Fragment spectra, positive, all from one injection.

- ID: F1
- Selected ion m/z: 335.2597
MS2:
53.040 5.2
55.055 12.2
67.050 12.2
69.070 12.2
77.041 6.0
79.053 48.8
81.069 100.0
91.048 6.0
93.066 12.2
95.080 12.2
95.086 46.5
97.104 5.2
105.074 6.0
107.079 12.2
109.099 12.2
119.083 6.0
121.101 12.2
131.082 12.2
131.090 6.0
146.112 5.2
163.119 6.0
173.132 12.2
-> A weak lead: MG 18:3, C21H36O4, [M+H-H2O]+. Estimated probability 0.55.
Peaks: 53.040 = C4H5+; 55.055 = C4H7+; 69.070 = C5H9+; 79.053 = C6H7+; 81.069 = C6H9+; 95.086 = C7H11+; 121.101 = C9H13+; 173.132 = C13H17+

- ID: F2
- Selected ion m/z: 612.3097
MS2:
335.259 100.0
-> Ion formula probably C27H51NO12P+. Another ion of the same compound would help confirm this. Estimated probability 0.67.
Peaks: 335.259 = C21H35O3+

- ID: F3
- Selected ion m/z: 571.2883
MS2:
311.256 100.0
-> A weak lead: LPI 16:1, C25H47O12P, [M+H]+. Estimated probability 0.62.
Peaks: 311.256 = C19H35O3+

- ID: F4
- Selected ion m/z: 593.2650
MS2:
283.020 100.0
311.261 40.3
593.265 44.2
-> A weak lead: LPI 16:1, C25H47O12P, [M+Na]+. Estimated probability 0.55.
Peaks: 311.261 = C19H35O3+; 593.265 = C25H47NaO12P+ (precursor)

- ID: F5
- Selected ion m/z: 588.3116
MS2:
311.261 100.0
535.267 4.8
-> Ion formula probably C25H51NO12P+. Another ion of the same compound would help confirm this. Estimated probability 0.82.
Peaks: 535.267 = C25H44O10P+ (loss of 2 H2O + NH3)

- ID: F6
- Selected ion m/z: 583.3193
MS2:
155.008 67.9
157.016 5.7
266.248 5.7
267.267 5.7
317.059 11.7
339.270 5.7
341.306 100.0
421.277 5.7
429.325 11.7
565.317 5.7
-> Probably LPI 18:0, C27H53O12P, as [M+H-H2O]+. Estimated probability 0.77.
Peaks: 155.008 = C3H8O5P+; 267.267 = C18H35O+; 339.270 = C24H35O+; 341.306 = C21H41O3+; 421.277 = C21H41O8+; 429.325 = C24H45O6+; 565.317 = C27H50O10P+ (loss of H2O)

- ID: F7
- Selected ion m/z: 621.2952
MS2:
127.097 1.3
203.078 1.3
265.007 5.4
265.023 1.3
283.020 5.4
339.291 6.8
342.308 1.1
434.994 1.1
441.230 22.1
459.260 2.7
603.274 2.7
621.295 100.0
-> The ion is C27H51NaO12P+. Another ion of the same compound would help confirm this.

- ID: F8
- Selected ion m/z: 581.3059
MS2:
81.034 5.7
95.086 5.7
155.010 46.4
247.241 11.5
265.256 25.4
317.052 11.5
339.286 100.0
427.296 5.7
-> A weak lead: LPI 18:1, C27H51O12P, [M+H-H2O]+. Another ion of the same compound would help confirm this. Estimated probability 0.56.
Peaks: 81.034 = C5H5O+; 95.086 = C7H11+; 155.010 = C3H8O5P+; 247.241 = C18H31+; 339.286 = C21H39O3+; 427.296 = C24H44O4P+

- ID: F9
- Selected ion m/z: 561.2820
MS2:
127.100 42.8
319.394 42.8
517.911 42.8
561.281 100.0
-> Ion formula probably C27H46O10P+. Another ion of the same compound would help confirm this. Some main peaks are unassigned, so the spectrum may be mixed.

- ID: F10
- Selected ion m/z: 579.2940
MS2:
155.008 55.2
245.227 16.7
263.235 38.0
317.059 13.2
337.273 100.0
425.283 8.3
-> Ion formula probably C27H48O11P+. Likely class: Glycerophospholipids. Estimated probability 0.80.
Peaks: 155.008 = C3H8O5P+; 245.227 = C18H29+; 263.235 = C18H31O+; 337.273 = C21H37O3+; 425.283 = C24H42O4P+

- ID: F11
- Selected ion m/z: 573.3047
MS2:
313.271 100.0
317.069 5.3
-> A weak lead: LPI 16:0, C25H49O12P, [M+H]+. Estimated probability 0.70.
Peaks: 313.271 = C19H37O3+

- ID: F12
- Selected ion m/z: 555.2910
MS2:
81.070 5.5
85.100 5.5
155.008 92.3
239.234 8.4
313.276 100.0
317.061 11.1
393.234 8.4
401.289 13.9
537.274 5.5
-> Probably LPI 16:0, C25H49O12P, as [M+H-H2O]+. Estimated probability 0.81.
Peaks: 81.070 = C6H9+; 85.100 = C6H13+; 155.008 = C3H8O5P+; 239.234 = C16H31O+; 313.276 = C19H37O3+; 317.061 = C9H18O10P+; 401.289 = C22H41O6+

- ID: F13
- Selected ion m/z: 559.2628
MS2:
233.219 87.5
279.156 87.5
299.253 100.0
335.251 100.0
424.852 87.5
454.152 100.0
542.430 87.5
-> Ion formula probably C27H44O10P+. Another ion of the same compound would help confirm this.

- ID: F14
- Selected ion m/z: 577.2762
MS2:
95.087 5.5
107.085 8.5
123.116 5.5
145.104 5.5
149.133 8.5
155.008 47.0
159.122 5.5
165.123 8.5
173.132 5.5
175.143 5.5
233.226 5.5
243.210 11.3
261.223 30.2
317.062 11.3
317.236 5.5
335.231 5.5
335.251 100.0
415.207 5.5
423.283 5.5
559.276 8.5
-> Ion formula probably C25H47NaO11P+. Another ion of the same compound would help confirm this. Estimated probability 0.89.
Peaks: 95.087 = C7H11+; 107.085 = C8H11+; 123.116 = C9H15+; 149.133 = C11H17+; 173.132 = C13H17+; 261.223 = C18H29O+; 423.283 = C21H44O6P+

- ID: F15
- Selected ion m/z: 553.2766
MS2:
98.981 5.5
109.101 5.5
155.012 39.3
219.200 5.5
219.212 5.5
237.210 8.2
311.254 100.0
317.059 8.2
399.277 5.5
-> A weak lead: LPI 16:1, C25H47O12P, [M+H-H2O]+. Another ion of the same compound would help confirm this. Estimated probability 0.52.
Peaks: 109.101 = C8H13+; 219.212 = C16H27+; 311.254 = C19H35O3+; 317.059 = C9H18O10P+; 399.277 = C22H39O6+

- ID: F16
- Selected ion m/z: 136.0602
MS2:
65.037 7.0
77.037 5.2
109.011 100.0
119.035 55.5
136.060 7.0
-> The ion is C5H6N5+.
